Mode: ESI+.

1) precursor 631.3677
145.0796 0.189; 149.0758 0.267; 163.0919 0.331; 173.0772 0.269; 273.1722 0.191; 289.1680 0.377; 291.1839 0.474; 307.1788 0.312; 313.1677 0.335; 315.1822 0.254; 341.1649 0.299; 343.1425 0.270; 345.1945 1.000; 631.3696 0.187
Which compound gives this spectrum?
No annotation. RT 5.0 min.

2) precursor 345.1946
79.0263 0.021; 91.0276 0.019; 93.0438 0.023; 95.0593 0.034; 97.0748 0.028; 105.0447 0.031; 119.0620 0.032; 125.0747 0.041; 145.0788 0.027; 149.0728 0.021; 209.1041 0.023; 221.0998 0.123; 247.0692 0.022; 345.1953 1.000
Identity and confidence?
Small ions: 105.0447 C6H5N2+. RT 5.0 min.

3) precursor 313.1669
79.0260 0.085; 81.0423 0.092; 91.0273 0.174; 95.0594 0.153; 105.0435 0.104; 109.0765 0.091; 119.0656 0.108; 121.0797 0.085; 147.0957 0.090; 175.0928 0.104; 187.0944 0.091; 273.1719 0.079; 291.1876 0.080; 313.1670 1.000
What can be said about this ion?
Small ions: 109.0765 C6H9N2+. RT 5.1 min.

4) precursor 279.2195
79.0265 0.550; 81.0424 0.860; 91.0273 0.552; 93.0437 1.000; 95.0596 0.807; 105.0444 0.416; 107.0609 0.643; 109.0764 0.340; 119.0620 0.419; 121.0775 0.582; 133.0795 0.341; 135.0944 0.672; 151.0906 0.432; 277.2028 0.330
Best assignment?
Small ions: 109.0764 C6H9N2+, 105.0444 C6H5N2+. RT 5.1 min.

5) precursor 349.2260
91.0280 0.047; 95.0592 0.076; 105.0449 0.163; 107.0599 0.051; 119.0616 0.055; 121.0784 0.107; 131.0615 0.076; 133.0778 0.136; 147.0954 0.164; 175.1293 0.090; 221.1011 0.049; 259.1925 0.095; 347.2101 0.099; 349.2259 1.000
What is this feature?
Small ions: 107.0599 C6H7N2+, 105.0449 C6H5N2+. RT 5.2 min.

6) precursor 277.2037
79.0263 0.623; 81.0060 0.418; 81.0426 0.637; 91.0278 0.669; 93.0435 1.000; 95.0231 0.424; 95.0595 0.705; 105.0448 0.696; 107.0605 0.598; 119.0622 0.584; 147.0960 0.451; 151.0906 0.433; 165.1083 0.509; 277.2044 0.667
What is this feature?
Small ions: 107.0605 C6H7N2+, 105.0448 C6H5N2+. RT 5.2 min.

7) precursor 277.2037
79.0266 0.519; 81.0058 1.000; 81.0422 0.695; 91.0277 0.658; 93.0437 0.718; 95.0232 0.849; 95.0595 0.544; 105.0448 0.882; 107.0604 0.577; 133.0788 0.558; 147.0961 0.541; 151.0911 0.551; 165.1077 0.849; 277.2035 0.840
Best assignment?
Small ions: 107.0604 C6H7N2+, 105.0448 C6H5N2+. RT 5.2 min.

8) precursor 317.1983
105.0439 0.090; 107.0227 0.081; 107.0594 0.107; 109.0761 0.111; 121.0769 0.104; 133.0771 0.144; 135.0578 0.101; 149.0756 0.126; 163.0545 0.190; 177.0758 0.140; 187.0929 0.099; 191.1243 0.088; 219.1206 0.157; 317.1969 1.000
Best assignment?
Small ions: 109.0761 C6H9N2+, 105.0439 C6H5N2+. RT 5.2 min.

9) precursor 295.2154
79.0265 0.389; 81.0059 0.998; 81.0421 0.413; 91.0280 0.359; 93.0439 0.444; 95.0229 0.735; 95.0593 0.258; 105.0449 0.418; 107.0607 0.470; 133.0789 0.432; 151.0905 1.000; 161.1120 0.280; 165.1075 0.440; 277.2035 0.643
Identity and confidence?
Losses from the precursor: H2O to 277.2035. Small ions: 107.0607 C6H7N2+, 105.0449 C6H5N2+, 93.0439 C5H5N2+. RT 5.2 min.

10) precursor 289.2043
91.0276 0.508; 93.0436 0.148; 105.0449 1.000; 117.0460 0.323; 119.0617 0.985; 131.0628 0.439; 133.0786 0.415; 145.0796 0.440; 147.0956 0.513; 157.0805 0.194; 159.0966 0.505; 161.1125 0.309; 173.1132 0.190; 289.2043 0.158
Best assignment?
Small ions: 105.0449 C6H5N2+. RT 5.3 min.

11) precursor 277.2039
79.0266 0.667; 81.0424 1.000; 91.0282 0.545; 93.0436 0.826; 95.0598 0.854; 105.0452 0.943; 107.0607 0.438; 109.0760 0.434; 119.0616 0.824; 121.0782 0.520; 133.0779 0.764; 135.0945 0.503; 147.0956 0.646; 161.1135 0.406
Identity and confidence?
Small ions: 109.0760 C6H9N2+, 107.0607 C6H7N2+, 105.0452 C6H5N2+. RT 5.3 min.

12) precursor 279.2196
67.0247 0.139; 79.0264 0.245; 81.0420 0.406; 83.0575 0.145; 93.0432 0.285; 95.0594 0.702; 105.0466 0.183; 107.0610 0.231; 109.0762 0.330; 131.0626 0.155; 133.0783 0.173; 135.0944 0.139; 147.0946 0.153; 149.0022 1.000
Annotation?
Small ions: 109.0762 C6H9N2+. RT 5.3 min.

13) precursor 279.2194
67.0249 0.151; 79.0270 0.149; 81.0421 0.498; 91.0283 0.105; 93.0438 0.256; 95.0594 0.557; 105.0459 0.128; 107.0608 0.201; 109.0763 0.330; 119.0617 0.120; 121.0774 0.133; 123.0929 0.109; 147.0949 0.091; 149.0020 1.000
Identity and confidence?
Small ions: 109.0763 C6H9N2+, 107.0608 C6H7N2+. RT 5.3 min.

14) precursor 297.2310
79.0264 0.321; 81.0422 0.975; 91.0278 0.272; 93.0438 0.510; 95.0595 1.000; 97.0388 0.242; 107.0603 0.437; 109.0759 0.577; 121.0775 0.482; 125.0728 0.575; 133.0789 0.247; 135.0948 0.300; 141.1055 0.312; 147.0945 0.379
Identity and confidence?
Small ions: 109.0759 C6H9N2+, 107.0603 C6H7N2+, 97.0388 C4H5N2O+. RT 5.3 min.

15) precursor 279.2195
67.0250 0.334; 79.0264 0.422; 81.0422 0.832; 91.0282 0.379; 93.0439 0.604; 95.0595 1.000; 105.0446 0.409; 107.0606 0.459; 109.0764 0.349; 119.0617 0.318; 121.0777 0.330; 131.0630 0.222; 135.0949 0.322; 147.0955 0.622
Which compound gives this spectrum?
Small ions: 109.0764 C6H9N2+, 107.0606 C6H7N2+, 105.0446 C6H5N2+. RT 5.3 min.

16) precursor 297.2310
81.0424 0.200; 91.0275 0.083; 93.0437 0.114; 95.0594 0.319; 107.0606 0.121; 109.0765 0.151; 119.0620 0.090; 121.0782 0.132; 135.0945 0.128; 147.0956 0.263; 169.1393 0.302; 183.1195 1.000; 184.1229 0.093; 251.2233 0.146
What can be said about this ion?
Small ions: 109.0765 C6H9N2+, 107.0606 C6H7N2+. RT 5.4 min.

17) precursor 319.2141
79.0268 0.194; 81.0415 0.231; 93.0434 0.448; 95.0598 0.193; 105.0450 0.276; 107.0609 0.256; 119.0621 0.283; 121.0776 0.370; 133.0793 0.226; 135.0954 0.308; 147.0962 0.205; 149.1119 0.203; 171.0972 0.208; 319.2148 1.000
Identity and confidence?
Small ions: 105.0450 C6H5N2+, 95.0598 C5H7N2+. RT 5.4 min.

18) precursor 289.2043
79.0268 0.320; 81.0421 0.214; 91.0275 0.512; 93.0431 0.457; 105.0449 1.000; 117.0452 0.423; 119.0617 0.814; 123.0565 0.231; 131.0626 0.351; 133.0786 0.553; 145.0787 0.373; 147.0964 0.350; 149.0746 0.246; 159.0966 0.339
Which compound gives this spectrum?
Small ions: 117.0452 C7H5N2+, 105.0449 C6H5N2+. RT 5.4 min.

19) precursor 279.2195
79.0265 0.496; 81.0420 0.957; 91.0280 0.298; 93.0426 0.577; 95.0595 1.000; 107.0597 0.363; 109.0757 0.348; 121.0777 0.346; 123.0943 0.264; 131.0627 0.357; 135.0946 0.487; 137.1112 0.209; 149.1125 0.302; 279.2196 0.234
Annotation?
Small ions: 109.0757 C6H9N2+. RT 5.4 min.

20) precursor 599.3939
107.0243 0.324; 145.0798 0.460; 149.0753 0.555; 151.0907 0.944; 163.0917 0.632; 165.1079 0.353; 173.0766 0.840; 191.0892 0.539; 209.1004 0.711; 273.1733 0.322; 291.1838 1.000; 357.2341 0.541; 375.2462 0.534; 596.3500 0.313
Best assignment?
No confident match or formula. RT 5.4 min.

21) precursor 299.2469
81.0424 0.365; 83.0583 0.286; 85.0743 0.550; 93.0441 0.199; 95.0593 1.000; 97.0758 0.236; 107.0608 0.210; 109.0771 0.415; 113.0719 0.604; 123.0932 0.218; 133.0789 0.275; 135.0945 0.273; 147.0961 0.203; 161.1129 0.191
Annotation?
Small ions: 107.0608 C6H7N2+, 97.0758 C5H9N2+, 93.0441 C5H5N2+. RT 5.5 min.

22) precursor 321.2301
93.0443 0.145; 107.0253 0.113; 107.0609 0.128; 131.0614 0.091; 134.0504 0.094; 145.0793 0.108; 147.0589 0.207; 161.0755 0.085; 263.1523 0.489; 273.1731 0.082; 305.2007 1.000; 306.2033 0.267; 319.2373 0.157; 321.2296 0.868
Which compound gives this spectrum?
Small ions: 93.0443 C5H5N2+. RT 5.5 min.

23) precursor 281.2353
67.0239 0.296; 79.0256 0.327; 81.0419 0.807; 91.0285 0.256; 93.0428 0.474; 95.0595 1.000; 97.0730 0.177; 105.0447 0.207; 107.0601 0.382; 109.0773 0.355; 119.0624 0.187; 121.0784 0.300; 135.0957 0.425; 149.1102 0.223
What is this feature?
Small ions: 107.0601 C6H7N2+. RT 5.5 min.

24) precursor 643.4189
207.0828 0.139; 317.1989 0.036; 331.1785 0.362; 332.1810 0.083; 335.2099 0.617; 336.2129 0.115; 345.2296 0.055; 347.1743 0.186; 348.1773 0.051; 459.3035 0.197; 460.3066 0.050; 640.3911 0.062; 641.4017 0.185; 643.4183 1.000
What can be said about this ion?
Unassigned. RT 5.5 min.

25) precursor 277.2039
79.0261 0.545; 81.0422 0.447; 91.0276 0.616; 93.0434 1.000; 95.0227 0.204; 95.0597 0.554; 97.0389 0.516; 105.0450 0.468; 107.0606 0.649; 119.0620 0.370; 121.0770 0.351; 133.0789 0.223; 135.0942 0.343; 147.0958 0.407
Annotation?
Small ions: 107.0606 C6H7N2+, 105.0450 C6H5N2+. RT 5.6 min.

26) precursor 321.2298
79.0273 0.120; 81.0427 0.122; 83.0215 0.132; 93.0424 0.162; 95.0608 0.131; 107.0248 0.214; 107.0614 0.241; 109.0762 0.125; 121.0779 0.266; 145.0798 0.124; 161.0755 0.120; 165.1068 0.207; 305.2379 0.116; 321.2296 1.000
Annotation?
Small ions: 109.0762 C6H9N2+, 95.0608 C5H7N2+. RT 5.6 min.

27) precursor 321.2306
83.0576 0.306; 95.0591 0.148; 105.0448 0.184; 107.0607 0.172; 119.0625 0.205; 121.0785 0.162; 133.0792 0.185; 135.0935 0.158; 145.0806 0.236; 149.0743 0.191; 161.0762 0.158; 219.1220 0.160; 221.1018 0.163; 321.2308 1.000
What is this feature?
Small ions: 107.0607 C6H7N2+, 105.0448 C6H5N2+. RT 5.6 min.

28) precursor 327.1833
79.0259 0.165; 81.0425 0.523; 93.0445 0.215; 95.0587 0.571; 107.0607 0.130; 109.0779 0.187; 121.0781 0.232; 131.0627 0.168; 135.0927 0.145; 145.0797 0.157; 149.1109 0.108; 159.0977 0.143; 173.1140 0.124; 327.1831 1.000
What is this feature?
Small ions: 107.0607 C6H7N2+, 93.0445 C5H5N2+. RT 5.7 min.

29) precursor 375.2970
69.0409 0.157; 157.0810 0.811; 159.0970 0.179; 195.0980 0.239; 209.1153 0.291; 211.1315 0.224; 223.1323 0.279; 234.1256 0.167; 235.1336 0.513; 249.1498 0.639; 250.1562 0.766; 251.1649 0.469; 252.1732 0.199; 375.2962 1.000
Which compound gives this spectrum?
Unknown. RT 5.7 min.

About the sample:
Sample origin: Cantharellus cascadensis
MS platform: impact HD
Study design: Wild mushroom fruiting bodies collected at a regional mushroom festival were profiled by untargeted LC-MS/MS to catalogue their metabolites. Samples are many different species with no treatment groups; blanks and QC runs are included.
Run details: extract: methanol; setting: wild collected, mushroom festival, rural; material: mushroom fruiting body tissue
Study: Mount Pisgah Mushrooms 2019 Samples
Keywords: Mushrooms, Mount Pisgah
Accession: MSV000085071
